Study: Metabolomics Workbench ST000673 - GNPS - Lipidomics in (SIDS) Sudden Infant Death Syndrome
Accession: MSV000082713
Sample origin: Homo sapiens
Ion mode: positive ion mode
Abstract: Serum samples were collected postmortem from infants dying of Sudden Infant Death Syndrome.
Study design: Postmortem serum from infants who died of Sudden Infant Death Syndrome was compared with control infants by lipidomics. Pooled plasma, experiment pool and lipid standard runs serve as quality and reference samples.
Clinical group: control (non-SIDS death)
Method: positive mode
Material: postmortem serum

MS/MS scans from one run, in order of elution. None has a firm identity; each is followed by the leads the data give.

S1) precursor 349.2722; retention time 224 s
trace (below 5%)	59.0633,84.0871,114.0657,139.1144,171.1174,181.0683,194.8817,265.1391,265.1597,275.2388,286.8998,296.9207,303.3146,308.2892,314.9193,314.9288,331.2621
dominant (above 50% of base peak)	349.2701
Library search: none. Formula: undetermined. Precursor loses H2O to 331.2621. Small ions: 114.0657 C4H8N3O+.

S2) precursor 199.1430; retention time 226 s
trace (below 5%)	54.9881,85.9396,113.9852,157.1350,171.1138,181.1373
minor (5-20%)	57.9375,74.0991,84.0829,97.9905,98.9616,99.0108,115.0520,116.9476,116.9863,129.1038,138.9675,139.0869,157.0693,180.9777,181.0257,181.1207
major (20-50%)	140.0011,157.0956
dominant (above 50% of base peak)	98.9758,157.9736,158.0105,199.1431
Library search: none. Formula: undetermined. Precursor loses C3H6 to 157.0956. Small ions: 139.0869 C7H11N2O+.

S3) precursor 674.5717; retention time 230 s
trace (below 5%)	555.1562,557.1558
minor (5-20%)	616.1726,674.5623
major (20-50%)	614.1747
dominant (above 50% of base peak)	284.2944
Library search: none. Ranked ion formulas (unconfirmed): C42H76NO5+ 0.15.

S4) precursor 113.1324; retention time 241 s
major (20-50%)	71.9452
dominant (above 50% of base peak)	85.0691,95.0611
Best ion formula, uncertain: C8H17+.

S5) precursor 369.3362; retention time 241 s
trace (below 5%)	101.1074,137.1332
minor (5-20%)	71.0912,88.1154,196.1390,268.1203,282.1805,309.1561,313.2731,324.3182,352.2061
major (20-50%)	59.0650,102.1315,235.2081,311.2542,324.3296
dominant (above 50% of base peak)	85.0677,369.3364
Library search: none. Formula: undetermined. Precursor loses C4H8 to 313.2731. Small ions: 137.1332 C10H17+, 101.1074 C5H13N2+.

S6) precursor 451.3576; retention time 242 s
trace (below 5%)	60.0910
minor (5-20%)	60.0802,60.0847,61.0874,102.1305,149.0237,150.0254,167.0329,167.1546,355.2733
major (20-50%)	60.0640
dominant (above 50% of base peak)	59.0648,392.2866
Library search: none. Formula: undetermined. Precursor loses C3H9N to 392.2866. Small ions: 167.1546 C10H19N2+, 60.0802 C3H10N+.

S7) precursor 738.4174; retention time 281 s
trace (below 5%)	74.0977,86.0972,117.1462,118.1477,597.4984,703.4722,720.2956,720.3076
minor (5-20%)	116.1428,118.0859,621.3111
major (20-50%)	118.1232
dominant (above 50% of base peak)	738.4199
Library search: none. Ranked ion formulas (unconfirmed): C42H60NO10+ 0.19. Small ions: 118.1232 C6H16NO+, 118.0859 C5H12NO2+, 116.1428 C7H18N+, 86.0972 C5H12N+.

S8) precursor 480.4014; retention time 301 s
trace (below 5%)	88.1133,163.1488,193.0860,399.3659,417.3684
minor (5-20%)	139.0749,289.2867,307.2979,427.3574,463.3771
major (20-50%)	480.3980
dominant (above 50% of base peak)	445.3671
Likely formula C27H55NO4 ([M+Na]+, ion C27H55NNaO4+). Class: Fatty Acyls. This ion alone may not settle the call.
Annotated peaks: m/z 139.0749 C8H11O2+; m/z 463.3771 C27H52NaO4+; m/z 480.3980 C27H55NNaO4+ (precursor)

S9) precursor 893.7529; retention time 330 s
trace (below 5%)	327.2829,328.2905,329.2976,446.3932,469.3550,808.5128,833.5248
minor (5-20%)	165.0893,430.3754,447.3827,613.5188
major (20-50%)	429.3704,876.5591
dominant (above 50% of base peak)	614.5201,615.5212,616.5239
Best ion formula, uncertain: C58H101O6+.

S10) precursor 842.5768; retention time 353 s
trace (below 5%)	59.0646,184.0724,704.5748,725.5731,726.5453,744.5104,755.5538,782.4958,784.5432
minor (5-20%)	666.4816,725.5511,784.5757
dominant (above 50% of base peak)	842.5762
Best ion formula, uncertain: C50H76N5O6+. This ion alone may not settle the call.
Annotated peaks: m/z 184.0724 C7H10N3O3+; m/z 725.5731 C47H73N4O2+; m/z 744.5104 C49H66N3O3+; m/z 784.5757 C48H74N5O4+; m/z 842.5762 C50H76N5O6+ (precursor)

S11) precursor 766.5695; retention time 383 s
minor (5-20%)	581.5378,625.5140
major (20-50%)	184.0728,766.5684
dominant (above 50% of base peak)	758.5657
Ion formula C44H81NO7P+; adduct and structure open. Much of the strong signal is not assigned to this ion.

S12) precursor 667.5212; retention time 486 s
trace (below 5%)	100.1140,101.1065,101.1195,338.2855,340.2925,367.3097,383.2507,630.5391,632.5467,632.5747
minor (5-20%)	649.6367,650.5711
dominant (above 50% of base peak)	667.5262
Best ion formula, uncertain: C41H72NaO5+. This ion alone may not settle the call.

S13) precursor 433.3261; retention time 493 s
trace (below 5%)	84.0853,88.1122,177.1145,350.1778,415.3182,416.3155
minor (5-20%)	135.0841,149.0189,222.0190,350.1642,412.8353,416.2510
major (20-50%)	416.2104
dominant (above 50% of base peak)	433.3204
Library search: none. Formula: undetermined. Precursor loses H2O to 415.3182. Small ions: 88.1122 C5H14N+.

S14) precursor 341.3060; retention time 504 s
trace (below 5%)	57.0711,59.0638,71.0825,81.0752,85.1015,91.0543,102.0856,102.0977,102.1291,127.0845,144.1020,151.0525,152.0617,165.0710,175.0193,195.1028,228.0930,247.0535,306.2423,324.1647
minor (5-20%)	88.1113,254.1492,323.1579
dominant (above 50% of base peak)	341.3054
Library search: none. Formula: undetermined. Small ions: 91.0543 C7H7+, 88.1113 C5H14N+, 85.1015 C6H13+. Possible markers: 91.0543 (benzyl or tropylium).

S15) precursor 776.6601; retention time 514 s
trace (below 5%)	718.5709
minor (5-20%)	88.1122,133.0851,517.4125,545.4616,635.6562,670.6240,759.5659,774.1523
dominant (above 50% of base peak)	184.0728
Best ion formula, uncertain: C43H91N3O6P+.
Annotated peaks: m/z 88.1122 C5H14N+; m/z 184.0728 C5H15NO4P+; m/z 517.4125 C28H58N2O4P+
